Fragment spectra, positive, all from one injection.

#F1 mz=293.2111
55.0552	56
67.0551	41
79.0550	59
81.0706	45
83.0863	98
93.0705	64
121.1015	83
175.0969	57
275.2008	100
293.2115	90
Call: Low-mass fragments fit 121.1015 C9H13+, 93.0705 C7H9+. Formula: undetermined. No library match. Eluted at 233 s.

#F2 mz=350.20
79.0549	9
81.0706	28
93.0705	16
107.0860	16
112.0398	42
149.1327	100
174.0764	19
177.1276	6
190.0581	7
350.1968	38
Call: Low-mass fragments fit 174.0764 C7H12NO4+, 149.1327 C11H17+, 112.0398 C5H6NO2+, 107.0860 C8H11+, 93.0705 C7H9+. Formula: undetermined. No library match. Eluted at 233 s.

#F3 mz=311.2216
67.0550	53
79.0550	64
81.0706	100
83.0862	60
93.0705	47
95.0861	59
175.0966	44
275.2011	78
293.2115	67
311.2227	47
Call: Low-mass fragments fit 95.0861 C7H11+, 93.0705 C7H9+. Formula: undetermined. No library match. Eluted at 233 s.

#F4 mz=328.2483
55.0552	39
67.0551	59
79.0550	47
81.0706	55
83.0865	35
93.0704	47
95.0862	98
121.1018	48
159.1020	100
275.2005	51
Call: Low-mass fragments fit 159.1020 C8H15O3+, 121.1018 C9H13+, 95.0862 C7H11+, 93.0704 C7H9+. Formula: undetermined. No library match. Eluted at 234 s.

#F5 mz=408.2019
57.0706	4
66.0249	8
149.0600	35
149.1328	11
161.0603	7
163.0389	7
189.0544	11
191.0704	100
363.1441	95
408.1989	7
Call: Low-mass fragments fit 149.1328 C11H17+. Formula: undetermined. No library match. Eluted at 234 s.

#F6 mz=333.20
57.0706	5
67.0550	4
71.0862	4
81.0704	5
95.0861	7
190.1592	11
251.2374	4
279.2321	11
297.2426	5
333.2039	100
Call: Low-mass fragments fit 95.0861 C7H11+, 81.0704 C6H9+, 71.0862 C5H11+. Formula: undetermined. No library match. Eluted at 234 s.

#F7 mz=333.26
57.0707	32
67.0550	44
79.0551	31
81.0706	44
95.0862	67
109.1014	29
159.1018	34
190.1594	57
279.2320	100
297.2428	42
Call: Low-mass fragments fit 109.1014 C8H13+, 95.0862 C7H11+. Formula: undetermined. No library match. Eluted at 237 s.

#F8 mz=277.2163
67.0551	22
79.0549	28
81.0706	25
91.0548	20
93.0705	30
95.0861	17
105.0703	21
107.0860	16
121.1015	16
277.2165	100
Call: Low-mass fragments fit 121.1015 C9H13+, 107.0860 C8H11+, 105.0703 C8H9+, 95.0861 C7H11+, 93.0705 C7H9+, 91.0548 C7H7+. Formula: undetermined. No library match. Eluted at 237 s.

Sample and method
Organism: Nigrospora oryzae
MS platform: Q Exactive Plus
Preparation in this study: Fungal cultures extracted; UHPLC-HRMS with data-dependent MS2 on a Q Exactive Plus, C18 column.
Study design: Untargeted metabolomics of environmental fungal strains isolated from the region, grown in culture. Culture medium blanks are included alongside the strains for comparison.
Method: UHPLC-HRMS ddMS2 C18 Q Exactive Plus
Project: environmental fungi dataset 01
